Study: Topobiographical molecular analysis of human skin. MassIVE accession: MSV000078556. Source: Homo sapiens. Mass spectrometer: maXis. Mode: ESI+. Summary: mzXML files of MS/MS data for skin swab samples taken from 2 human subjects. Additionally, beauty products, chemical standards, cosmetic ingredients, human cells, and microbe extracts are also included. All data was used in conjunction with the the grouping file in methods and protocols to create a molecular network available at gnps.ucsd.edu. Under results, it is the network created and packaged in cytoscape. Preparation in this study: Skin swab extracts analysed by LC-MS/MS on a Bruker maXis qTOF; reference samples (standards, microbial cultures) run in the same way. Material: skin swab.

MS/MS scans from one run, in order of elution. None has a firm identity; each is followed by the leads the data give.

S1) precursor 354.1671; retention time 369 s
105.034 | 100 C7H5O+; 135.046 | 13; 163.076 | 62 C10H11O2+ (C11H13NO2 lost); 164.070 | 18 C9H10NO2+ (C12H14O2 lost); 181.033 | 15; 201.062 | 16; 244.092 | 13; 259.175 | 13; 265.020 | 13; 279.104 | 15; 282.104 | 15; 293.116 | 31 C19H17O3+ (C2H7NO lost); 294.114 | 33 C18H16NO3+ (C3H8O lost); 303.070 | 33; 352.224 | 13
ID: Best ion formula, uncertain: C21H24NO4+. This scan alone may not settle the call. (p = 0.75)

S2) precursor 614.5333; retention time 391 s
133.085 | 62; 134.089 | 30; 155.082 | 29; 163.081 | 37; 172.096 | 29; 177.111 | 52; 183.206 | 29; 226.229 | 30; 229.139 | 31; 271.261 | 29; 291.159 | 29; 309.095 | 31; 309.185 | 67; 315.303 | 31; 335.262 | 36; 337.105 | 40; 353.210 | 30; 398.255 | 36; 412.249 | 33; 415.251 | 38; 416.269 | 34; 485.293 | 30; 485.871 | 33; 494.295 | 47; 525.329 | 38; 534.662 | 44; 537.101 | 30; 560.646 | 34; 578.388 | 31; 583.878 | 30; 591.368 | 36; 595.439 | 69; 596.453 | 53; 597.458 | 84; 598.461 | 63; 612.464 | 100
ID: Best ion formula, uncertain: C36H72NO6+. The call may need more than this one scan.

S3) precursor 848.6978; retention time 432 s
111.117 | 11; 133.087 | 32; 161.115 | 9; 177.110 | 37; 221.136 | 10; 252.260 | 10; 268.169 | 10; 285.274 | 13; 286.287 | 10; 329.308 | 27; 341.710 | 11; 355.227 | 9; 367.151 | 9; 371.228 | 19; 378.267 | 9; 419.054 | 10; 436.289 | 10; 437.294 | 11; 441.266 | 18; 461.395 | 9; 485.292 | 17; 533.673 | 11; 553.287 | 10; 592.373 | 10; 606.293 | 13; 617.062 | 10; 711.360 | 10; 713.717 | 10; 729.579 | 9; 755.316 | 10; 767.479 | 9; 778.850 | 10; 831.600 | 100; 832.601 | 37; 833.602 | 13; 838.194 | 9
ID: Best ion formula, uncertain: C46H94N3O10+. This ion alone may not settle the call.

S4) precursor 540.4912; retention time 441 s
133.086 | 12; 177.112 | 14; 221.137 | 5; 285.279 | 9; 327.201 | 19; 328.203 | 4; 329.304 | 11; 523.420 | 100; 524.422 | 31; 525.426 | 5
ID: Best ion formula, uncertain: C33H66NO4+. Much of the strong signal is not assigned to this ion.

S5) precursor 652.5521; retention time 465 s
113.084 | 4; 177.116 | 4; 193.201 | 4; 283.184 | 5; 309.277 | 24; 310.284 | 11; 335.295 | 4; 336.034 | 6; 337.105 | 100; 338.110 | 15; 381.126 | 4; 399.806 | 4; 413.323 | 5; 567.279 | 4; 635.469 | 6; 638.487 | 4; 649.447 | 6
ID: Best ion formula, uncertain: C39H74NO6+. This scan alone may not settle the call.

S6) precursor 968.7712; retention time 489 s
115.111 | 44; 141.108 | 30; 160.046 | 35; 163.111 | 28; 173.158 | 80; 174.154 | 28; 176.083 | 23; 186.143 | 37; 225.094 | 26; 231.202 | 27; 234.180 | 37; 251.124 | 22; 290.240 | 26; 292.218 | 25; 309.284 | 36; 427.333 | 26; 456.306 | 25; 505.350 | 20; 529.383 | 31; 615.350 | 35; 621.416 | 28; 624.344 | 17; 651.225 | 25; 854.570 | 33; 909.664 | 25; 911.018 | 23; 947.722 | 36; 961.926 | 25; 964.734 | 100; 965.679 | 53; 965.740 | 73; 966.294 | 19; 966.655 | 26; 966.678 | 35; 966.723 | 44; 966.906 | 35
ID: Best ion formula, uncertain: C63H102NO6+.

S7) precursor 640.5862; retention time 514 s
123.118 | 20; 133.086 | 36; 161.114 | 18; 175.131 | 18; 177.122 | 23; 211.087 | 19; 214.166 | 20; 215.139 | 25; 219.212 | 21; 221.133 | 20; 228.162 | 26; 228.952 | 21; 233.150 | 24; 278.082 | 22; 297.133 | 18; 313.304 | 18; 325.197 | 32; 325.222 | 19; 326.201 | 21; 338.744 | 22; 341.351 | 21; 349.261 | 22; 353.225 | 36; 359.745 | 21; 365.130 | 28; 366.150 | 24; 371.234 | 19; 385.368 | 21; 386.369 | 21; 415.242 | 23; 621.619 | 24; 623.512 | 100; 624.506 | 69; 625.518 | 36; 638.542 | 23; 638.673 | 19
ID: Best ion formula, uncertain: C39H78NO5+.
